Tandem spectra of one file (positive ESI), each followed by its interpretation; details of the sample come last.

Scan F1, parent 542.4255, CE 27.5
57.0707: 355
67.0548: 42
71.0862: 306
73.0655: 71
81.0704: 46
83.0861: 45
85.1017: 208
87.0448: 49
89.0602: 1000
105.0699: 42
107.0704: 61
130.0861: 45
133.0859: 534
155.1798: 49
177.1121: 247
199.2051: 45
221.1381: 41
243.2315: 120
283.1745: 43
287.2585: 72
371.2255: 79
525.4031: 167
[M+NH4]+ of C27H56O9; a weak lead is CCCCCCCCCCCOCCOCCOCCOCCOCCOCCOCCOCCO or something close to it.
Ranked candidates for C27H56O9 [M+NH4]+: CCCCCCCCCCCOCCOCCOCCOCCOCCOCCOCCOCCO (0.59); other (0.41)
Fragment ions: 57.0707 = C4H9+; 67.0548 = C5H7+; 71.0862 = C5H11+; 73.0655 = C4H9O+; 81.0704 = C6H9+; 83.0861 = C6H11+; 85.1017 = C6H13+; 87.0448 = C4H7O2+; 89.0602 = C4H9O2+; 105.0699 = C8H9+; 107.0704 = C4H11O3+; 133.0859 = C6H13O3+; 155.1798 = C11H23+; 177.1121 = C8H17O4+; 199.2051 = C13H27O+; 221.1381 = C10H21O5+; 243.2315 = C15H31O2+; 283.1745 = C12H27O7+; 287.2585 = C17H35O3+

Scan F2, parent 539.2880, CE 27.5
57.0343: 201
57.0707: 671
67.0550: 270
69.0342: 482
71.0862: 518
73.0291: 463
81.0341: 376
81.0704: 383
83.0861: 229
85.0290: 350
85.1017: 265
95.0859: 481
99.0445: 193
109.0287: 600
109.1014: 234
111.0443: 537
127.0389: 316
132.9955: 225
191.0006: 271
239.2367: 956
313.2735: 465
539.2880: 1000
Fragments with one fitting formula: 127.0389 C6H7O3+, 111.0443 C6H7O2+, 109.1014 C8H13+, 109.0287 C6H5O2+, 99.0445 C5H7O2+, 95.0859 C7H11+, 85.1017 C6H13+, 85.0290 C4H5O2+, 83.0861 C6H11+, 81.0704 C6H9+, 81.0341 C5H5O+. No formula scored well. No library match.

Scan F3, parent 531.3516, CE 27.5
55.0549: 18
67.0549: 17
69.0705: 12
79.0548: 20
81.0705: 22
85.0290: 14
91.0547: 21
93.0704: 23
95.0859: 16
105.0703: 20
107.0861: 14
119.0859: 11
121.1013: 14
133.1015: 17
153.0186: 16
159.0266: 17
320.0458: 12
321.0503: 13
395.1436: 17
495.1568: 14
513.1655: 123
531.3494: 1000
Fragments with one fitting formula: 133.1015 C10H13+, 121.1013 C9H13+, 119.0859 C9H11+, 107.0861 C8H11+, 105.0703 C8H9+, 95.0859 C7H11+, 93.0704 C7H9+, 91.0547 C7H7+, 85.0290 C4H5O2+. No formula scored well. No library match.

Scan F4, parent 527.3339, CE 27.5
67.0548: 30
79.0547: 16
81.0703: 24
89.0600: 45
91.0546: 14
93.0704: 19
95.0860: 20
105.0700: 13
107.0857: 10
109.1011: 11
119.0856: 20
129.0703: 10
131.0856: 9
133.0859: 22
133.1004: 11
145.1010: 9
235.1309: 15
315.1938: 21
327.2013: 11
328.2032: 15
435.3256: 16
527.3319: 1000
Tentative composition C30H48NaO6+.
Fragment ions: 67.0548 = C5H7+; 79.0547 = C6H7+; 81.0703 = C6H9+; 91.0546 = C7H7+; 93.0704 = C7H9+; 95.0860 = C7H11+; 105.0700 = C8H9+; 107.0857 = C8H11+; 109.1011 = C8H13+; 119.0856 = C9H11+; 129.0703 = C10H9+; 131.0856 = C10H11+; 133.1004 = C10H13+; 145.1010 = C11H13+; 235.1309 = C12H20NaO3+; 315.1938 = C18H28NaO3+; 328.2032 = C21H28O3+•; 435.3256 = C30H43O2+; 527.3319 = C30H48NaO6+ precursor

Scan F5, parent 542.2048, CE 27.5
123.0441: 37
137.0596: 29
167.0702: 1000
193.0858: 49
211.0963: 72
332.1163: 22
Tentative formulas, best first: C25H36NO10S+ 0.68. Assuming C25H36NO10S+: fragments: 211.0963 C11H15O4+, 193.0858 C11H13O3+, 167.0702 C9H11O3+. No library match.

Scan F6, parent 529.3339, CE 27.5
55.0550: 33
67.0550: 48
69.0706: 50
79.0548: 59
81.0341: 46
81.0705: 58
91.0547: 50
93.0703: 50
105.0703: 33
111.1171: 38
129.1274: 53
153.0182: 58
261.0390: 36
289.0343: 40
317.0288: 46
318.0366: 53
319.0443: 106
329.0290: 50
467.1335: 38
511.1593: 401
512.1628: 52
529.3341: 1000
Fragments with one fitting formula: 129.1274 C8H17O+, 111.1171 C8H15+, 105.0703 C8H9+, 93.0703 C7H9+, 91.0547 C7H7+, 81.0705 C6H9+, 81.0341 C5H5O+, 79.0548 C6H7+. No formula scored well. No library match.

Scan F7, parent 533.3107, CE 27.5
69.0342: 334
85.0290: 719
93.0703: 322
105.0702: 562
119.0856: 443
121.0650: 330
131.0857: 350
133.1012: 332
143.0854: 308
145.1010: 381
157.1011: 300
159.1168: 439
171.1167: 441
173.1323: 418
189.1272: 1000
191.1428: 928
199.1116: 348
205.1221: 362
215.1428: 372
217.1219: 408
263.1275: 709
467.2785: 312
Ion C30H45O8+, likely [M+H]+ of C30H44O8; structure open.
Fragment ions: 69.0342 = C4H5O+; 85.0290 = C4H5O2+; 93.0703 = C7H9+; 105.0702 = C8H9+; 119.0856 = C9H11+; 121.0650 = C8H9O+; 131.0857 = C10H11+; 133.1012 = C10H13+; 143.0854 = C11H11+; 145.1010 = C11H13+; 157.1011 = C12H13+; 159.1168 = C12H15+; 171.1167 = C13H15+; 173.1323 = C13H17+; 189.1272 = C13H17O+; 191.1428 = C13H19O+; 199.1116 = C14H15O+; 205.1221 = C13H17O2+; 215.1428 = C15H19O+; 217.1219 = C14H17O2+; 263.1275 = C15H19O4+; 467.2785 = C29H39O5+

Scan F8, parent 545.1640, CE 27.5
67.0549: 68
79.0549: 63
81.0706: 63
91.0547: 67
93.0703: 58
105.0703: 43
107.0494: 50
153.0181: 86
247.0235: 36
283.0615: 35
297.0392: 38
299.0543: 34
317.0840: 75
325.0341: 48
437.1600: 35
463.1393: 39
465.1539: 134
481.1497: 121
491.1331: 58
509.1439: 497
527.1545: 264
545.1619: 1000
Precursor loses H2O to 527.1545, 2 H2O to 509.1439, 3 H2O to 491.1331, CH2O2 + H2O to 481.1497. Fragments with one fitting formula: 107.0494 C7H7O+, 105.0703 C8H9+, 93.0703 C7H9+, 91.0547 C7H7+. No formula scored well. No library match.

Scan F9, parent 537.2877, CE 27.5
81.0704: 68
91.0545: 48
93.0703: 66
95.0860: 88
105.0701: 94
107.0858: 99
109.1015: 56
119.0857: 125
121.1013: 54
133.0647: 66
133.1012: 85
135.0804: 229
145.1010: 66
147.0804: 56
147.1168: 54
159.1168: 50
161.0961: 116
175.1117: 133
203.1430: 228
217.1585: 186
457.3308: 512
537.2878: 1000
Tentative composition C29H45O7S+.
Ranked candidates for C29H44O7S [M+H]+: CC1C(OS(=O)(=O)O)CCC2(C)C1CCC1(C)C2C(=O)C=C2C3CC(C)(C(=O)O)CCC3(C)CCC21C (0.22); other (0.78)
Fragment ions: 81.0704 = C6H9+; 91.0545 = C7H7+; 93.0703 = C7H9+; 95.0860 = C7H11+; 105.0701 = C8H9+; 107.0858 = C8H11+; 109.1015 = C8H13+; 119.0857 = C9H11+; 121.1013 = C9H13+; 133.0647 = C9H9O+; 133.1012 = C10H13+; 135.0804 = C9H11O+; 145.1010 = C11H13+; 147.0804 = C10H11O+; 147.1168 = C11H15+; 159.1168 = C12H15+; 161.0961 = C11H13O+; 175.1117 = C12H15O+; 203.1430 = C14H19O+; 217.1585 = C15H21O+; 457.3308 = C29H45O4+; 537.2878 = C29H45O7S+ precursor

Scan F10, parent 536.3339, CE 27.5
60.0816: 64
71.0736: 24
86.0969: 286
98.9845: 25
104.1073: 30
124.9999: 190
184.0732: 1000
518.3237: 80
Ion C26H51NO8P+, likely [M+H]+ of C26H50NO8P; structure open.
Fragment ions: 60.0816 = C3H10N+; 86.0969 = C5H12N+; 124.9999 = C2H6O4P+; 184.0732 = C5H15NO4P+; 518.3237 = C26H49NO7P+

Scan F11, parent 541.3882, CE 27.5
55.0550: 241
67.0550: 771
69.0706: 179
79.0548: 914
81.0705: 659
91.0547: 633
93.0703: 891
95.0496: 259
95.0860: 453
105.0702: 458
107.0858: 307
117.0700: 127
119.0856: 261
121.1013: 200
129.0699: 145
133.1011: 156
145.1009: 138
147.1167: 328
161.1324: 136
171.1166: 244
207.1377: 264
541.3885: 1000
Tentative composition C34H53O5+.
Fragment ions: 55.0550 = C4H7+; 67.0550 = C5H7+; 69.0706 = C5H9+; 79.0548 = C6H7+; 81.0705 = C6H9+; 91.0547 = C7H7+; 93.0703 = C7H9+; 95.0496 = C6H7O+; 95.0860 = C7H11+; 105.0702 = C8H9+; 107.0858 = C8H11+; 117.0700 = C9H9+; 119.0856 = C9H11+; 121.1013 = C9H13+; 129.0699 = C10H9+; 133.1011 = C10H13+; 145.1009 = C11H13+; 147.1167 = C11H15+; 161.1324 = C12H17+; 171.1166 = C13H15+; 207.1377 = C13H19O2+; 541.3885 = C34H53O5+ precursor

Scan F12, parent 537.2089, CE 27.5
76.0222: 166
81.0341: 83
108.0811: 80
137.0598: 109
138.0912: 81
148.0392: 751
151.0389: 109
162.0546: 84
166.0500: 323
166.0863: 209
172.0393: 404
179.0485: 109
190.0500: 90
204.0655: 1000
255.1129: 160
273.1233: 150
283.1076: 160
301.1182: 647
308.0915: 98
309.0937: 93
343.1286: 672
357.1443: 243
Fragments with one fitting formula: 138.0912 C8H12NO+, 137.0598 C8H9O2+, 108.0811 C7H10N+. No formula scored well. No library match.

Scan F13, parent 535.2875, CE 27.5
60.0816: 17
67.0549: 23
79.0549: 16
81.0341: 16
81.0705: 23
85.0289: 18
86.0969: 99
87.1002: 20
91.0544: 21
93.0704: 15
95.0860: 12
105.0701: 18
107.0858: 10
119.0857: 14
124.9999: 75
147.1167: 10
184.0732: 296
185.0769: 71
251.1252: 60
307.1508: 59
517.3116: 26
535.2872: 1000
Fragments with one fitting formula: 105.0701 C8H9+, 93.0704 C7H9+, 91.0544 C7H7+, 86.0969 C5H12N+, 85.0289 C4H5O2+, 81.0705 C6H9+. No formula scored well. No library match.

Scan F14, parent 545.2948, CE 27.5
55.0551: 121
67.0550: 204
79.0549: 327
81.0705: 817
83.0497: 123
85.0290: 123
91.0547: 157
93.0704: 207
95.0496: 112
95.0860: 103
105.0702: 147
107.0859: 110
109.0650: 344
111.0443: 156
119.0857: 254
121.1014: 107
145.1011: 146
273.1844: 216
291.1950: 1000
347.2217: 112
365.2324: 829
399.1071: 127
A weak lead: MGMG 18:4;O2, C27H44O11, [M+H]+.
Fragment ions: 55.0551 = C4H7+; 67.0550 = C5H7+; 79.0549 = C6H7+; 81.0705 = C6H9+; 83.0497 = C5H7O+; 85.0290 = C4H5O2+; 91.0547 = C7H7+; 93.0704 = C7H9+; 95.0496 = C6H7O+; 95.0860 = C7H11+; 105.0702 = C8H9+; 107.0859 = C8H11+; 109.0650 = C7H9O+; 111.0443 = C6H7O2+; 119.0857 = C9H11+; 121.1014 = C9H13+; 145.1011 = C11H13+; 273.1844 = C18H25O2+; 291.1950 = C18H27O3+; 347.2217 = C21H31O4+; 365.2324 = C21H33O5+

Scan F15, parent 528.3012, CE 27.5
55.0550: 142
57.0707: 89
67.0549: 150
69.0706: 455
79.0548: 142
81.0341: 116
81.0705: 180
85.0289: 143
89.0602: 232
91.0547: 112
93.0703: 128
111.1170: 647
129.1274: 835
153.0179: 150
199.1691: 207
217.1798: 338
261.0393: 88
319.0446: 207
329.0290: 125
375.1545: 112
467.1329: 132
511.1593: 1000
Fragments with one fitting formula: 129.1274 C8H17O+, 111.1170 C8H15+, 93.0703 C7H9+, 91.0547 C7H7+, 89.0602 C4H9O2+, 85.0289 C4H5O2+, 81.0705 C6H9+. No formula scored well. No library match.

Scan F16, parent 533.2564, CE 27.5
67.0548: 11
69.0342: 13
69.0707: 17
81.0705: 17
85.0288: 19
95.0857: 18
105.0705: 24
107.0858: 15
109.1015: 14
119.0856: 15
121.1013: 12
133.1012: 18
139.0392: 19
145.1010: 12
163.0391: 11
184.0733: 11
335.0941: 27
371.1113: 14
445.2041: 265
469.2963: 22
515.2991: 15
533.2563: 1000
Tentative formulas, best first: C29H41O7S+ 0.69; C23H42NaO12+ 0.19. Assuming C29H41O7S+: main product ions: 469.2963 C29H41O5+, 445.2041 C25H33O5S+, 335.0941 C17H19O5S+, 163.0391 C9H7O3+, 145.1010 C11H13+, 139.0392 C7H7O3+, 133.1012 C10H13+, 121.1013 C9H13+, 119.0856 C9H11+, 109.1015 C8H13+, 107.0858 C8H11+, 105.0705 C8H9+, 95.0857 C7H11+, 85.0288 C4H5O2+, 81.0705 C6H9+, 69.0707 C5H9+, 69.0342 C4H5O+, 67.0548 C5H7+. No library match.

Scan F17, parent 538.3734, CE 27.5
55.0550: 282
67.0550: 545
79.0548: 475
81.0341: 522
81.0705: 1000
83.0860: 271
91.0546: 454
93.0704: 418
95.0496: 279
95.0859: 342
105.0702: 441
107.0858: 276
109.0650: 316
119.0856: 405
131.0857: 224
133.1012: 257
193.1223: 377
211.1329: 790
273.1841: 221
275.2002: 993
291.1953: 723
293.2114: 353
Tentative composition C30H52NO7+.
Fragment ions: 55.0550 = C4H7+; 67.0550 = C5H7+; 79.0548 = C6H7+; 81.0341 = C5H5O+; 81.0705 = C6H9+; 83.0860 = C6H11+; 91.0546 = C7H7+; 93.0704 = C7H9+; 95.0496 = C6H7O+; 95.0859 = C7H11+; 105.0702 = C8H9+; 107.0858 = C8H11+; 109.0650 = C7H9O+; 119.0856 = C9H11+; 131.0857 = C10H11+; 133.1012 = C10H13+; 193.1223 = C12H17O2+; 211.1329 = C12H19O3+; 273.1841 = C18H25O2+; 275.2002 = C18H27O2+; 291.1953 = C18H27O3+; 293.2114 = C18H29O3+

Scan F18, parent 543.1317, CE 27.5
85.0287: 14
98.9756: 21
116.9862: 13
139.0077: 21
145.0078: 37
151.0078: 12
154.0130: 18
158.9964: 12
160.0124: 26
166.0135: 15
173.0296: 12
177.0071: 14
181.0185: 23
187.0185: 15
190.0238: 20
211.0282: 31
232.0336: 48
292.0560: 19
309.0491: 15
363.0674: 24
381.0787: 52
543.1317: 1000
Precursor loses C6H10O5 to 381.0787. Fragments with one fitting formula: 154.0130 C6H4NO4+, 85.0287 C4H5O2+. No formula scored well. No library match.

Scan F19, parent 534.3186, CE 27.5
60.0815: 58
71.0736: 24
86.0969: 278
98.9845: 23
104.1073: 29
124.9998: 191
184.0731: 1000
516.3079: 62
Likely the lipid PC 18:2 (C26H48NO8P, [M+H]+).
Fragment ions: 60.0815 = C3H10N+; 86.0969 = C5H12N+; 124.9998 = C2H6O4P+; 184.0731 = C5H15NO4P+; 516.3079 = C26H47NO7P+

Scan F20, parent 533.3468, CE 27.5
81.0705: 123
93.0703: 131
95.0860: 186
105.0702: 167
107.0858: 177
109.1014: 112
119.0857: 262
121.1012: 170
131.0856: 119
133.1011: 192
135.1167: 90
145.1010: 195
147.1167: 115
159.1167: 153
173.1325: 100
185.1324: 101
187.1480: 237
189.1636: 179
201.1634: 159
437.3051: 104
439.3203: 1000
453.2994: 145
Ion C31H49O7+, likely [M+H]+ of C31H48O7; structure open.
Ranked candidates for C31H48O7 [M+H]+: CC(=O)OC1CC2(C)C(CC(O)C3C4(C)CCC(O)C(C)C4CCC32C)C1=C1CCC(C(C)(C)O)OC1=O (0.15); phytolaccagenin, COC(=O)C1(C)CCC2(C(=O)O)CCC3(C)C(=CCC4C5(C)CC(O)C(O)C(C)(CO)C5CCC43C)C2C1 (0.06); CC(=O)OC1CC2(C)C(CC(O)C3C4(C)CCC(O)C(C)C4CCC32C)C1=C1CCC(O)C(C)(C)OC1=O (0.05); other (0.74)
Fragment ions: 81.0705 = C6H9+; 93.0703 = C7H9+; 95.0860 = C7H11+; 105.0702 = C8H9+; 107.0858 = C8H11+; 109.1014 = C8H13+; 119.0857 = C9H11+; 121.1012 = C9H13+; 131.0856 = C10H11+; 133.1011 = C10H13+; 135.1167 = C10H15+; 145.1010 = C11H13+; 147.1167 = C11H15+; 159.1167 = C12H15+; 173.1325 = C13H17+; 185.1324 = C14H17+; 187.1480 = C14H19+; 189.1636 = C14H21+; 201.1634 = C15H21+; 437.3051 = C29H41O3+; 439.3203 = C29H43O3+; 453.2994 = C29H41O4+

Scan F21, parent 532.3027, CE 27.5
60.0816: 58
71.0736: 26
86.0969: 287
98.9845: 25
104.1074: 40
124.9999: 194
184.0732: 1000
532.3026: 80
A weak lead: PC 18:3, C26H46NO8P, [M+H]+.
Fragment ions: 60.0816 = C3H10N+; 86.0969 = C5H12N+; 104.1074 = C5H14NO+; 124.9999 = C2H6O4P+; 184.0732 = C5H15NO4P+; 532.3026 = C26H47NO8P+ precursor

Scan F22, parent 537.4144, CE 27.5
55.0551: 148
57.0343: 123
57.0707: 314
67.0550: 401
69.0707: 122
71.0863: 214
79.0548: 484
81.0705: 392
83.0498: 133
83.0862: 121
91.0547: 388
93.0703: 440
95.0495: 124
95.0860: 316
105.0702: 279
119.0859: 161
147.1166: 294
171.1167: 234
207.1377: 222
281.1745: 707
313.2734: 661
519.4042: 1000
Tentative composition C32H57O6+.
Fragment ions: 55.0551 = C4H7+; 57.0343 = C3H5O+; 57.0707 = C4H9+; 67.0550 = C5H7+; 69.0707 = C5H9+; 71.0863 = C5H11+; 79.0548 = C6H7+; 81.0705 = C6H9+; 83.0498 = C5H7O+; 83.0862 = C6H11+; 91.0547 = C7H7+; 93.0703 = C7H9+; 95.0495 = C6H7O+; 95.0860 = C7H11+; 105.0702 = C8H9+; 119.0859 = C9H11+; 147.1166 = C11H15+; 171.1167 = C13H15+; 207.1377 = C13H19O2+; 281.1745 = C16H25O4+; 313.2734 = C19H37O3+; 519.4042 = C32H55O5+
